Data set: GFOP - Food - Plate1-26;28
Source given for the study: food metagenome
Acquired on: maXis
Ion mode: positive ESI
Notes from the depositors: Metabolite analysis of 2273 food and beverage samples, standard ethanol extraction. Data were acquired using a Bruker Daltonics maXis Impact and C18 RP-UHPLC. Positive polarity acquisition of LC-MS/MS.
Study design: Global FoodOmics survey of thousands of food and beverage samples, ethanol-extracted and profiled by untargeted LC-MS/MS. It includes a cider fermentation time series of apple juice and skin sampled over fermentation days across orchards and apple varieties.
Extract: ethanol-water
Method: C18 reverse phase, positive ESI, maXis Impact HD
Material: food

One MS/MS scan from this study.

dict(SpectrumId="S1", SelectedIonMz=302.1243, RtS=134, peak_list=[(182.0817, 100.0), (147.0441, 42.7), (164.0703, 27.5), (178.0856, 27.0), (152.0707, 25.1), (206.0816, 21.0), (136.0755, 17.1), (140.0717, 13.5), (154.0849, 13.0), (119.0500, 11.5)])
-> Precursor loses C6H10O5 to 140.0717. Low-mass fragments fit 152.0707 C8H10NO2+, 136.0755 C8H10NO+. Commonly read as 136.0755 (tyrosine immonium), though other structures fit. Ranked ion formulas (unconfirmed): C13H20NO7+ (score 0.41, explains 64%).
